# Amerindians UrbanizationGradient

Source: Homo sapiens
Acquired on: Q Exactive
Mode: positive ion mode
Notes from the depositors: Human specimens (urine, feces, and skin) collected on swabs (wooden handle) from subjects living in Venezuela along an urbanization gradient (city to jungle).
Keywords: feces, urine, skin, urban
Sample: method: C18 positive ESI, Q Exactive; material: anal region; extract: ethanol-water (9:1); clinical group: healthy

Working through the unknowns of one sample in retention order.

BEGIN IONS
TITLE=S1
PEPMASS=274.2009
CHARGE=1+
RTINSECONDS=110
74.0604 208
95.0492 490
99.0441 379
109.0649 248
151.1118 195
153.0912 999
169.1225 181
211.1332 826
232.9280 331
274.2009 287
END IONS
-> Tentative composition C14H28NO4+.

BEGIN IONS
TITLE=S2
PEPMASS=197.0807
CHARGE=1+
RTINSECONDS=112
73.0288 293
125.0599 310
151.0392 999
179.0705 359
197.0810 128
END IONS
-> Neutral losses: H2O to 179.0705, C2H6O to 151.0392. Tentatively beta-Hydroxypropiovanillone, COc1cc(C(=O)CCO)ccc1O (C10H12O4, [M+H]+). Class: Organooxygen compounds.
Chance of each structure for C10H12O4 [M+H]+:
- beta-Hydroxypropiovanillone, COc1cc(C(=O)CCO)ccc1O 57%
- 3-hydroxy-1-(3-hydroxy-4-methoxyphenyl)propan-1-one, COc1ccc(C(=O)CCO)cc1O 3%
- not listed 40%

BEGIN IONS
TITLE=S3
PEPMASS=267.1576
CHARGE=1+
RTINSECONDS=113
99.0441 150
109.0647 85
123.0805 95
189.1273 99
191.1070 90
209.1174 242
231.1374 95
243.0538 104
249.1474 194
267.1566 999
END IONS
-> Neutral losses: H2O to 249.1474, 2 H2O to 231.1374.

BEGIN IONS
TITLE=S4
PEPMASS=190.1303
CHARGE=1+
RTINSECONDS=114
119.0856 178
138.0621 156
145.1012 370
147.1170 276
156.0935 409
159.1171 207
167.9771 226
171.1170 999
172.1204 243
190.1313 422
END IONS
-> Tentative composition C13H17O+. The selected precursor is its M+1 isotope peak.

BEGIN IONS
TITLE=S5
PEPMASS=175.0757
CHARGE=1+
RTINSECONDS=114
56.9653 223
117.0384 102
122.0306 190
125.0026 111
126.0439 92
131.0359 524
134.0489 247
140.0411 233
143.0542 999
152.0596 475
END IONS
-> Ion formula C11H11O2+; adduct and structure open. A better scan would help confirm this. Much of the strong signal is not assigned to this ion.

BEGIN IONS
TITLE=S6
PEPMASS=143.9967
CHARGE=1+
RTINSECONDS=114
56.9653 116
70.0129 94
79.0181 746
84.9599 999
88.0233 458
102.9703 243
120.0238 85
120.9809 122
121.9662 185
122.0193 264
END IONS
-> Reads as inorganic or metal-containing ion. A better scan would help confirm this.

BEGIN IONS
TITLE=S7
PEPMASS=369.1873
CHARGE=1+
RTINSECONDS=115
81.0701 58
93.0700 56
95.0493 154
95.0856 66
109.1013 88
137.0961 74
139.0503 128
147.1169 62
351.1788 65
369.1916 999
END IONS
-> By mass alone: 147.1169 C11H15+, 139.0503 C6H7N2O2+, 109.1013 C8H13+, 95.0856 C7H11+, 81.0701 C6H9+. Formula candidates: C15H25N6O5+ (96% of fragment height).

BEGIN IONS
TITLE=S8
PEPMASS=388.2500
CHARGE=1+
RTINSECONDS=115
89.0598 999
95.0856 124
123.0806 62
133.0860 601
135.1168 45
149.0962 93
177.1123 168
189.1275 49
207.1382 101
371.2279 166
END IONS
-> By mass alone: 95.0856 C7H11+, 89.0598 C4H9O2+. Often a marker: 89.0598 (polyethylene glycol unit); isomers are possible.

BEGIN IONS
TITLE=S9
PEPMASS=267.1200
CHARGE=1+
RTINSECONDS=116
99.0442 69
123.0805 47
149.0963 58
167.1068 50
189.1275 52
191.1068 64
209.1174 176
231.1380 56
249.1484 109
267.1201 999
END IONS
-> Ion C12H20NaO5+, likely [M+Na]+ of C12H20O5; structure open.

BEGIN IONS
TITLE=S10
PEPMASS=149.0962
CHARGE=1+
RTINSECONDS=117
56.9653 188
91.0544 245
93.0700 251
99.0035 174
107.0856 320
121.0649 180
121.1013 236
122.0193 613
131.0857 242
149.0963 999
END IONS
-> Neutral losses: H2O to 131.0857, C2H4 to 121.0649, C2H2O to 107.0856. Ion formula C10H13O+; adduct and structure open.

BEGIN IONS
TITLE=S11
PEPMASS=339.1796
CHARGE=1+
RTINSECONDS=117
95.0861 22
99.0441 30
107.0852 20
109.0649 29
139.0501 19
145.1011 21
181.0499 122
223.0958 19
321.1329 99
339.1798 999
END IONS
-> By mass alone: 145.1011 C11H13+, 139.0501 C6H7N2O2+, 107.0852 C8H11+, 95.0861 C7H11+.

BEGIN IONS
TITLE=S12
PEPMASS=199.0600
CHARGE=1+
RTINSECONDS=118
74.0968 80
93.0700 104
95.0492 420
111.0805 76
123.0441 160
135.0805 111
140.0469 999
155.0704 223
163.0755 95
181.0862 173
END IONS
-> Neutral losses: CO2 to 155.0704. [M+H]+ of C9H10O5; a weak lead is Syringic acid, COc1cc(C(=O)O)cc(OC)c1O or something close to it.
Chance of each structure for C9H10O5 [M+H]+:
- Syringic acid, COc1cc(C(=O)O)cc(OC)c1O 29%
- 3-Hydroxy-4,5-dimethoxybenzoic acid, COc1cc(C(=O)O)cc(O)c1OC 16%
- not listed 55%

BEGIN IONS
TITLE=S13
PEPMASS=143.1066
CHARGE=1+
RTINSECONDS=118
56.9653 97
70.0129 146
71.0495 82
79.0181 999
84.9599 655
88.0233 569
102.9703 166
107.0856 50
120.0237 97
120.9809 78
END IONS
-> Ion C8H15O2+, likely [M+H]+ of C8H14O2; structure open. Much of the strong signal is not assigned to this ion.

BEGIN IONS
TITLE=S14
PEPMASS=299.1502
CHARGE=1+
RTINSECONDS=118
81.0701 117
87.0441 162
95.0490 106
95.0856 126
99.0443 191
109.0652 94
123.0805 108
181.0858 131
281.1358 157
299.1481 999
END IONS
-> Tentative composition C15H23O6+. A better scan would help confirm this.

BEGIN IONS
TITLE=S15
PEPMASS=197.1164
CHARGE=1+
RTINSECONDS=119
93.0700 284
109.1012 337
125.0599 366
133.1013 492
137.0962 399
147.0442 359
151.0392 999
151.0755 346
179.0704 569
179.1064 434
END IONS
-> Neutral losses: H2O to 179.1064, C2H6O to 151.0755, C2H4O2 to 137.0962. By mass alone: 125.0599 C7H9O2+, 109.1012 C8H13+, 93.0700 C7H9+.
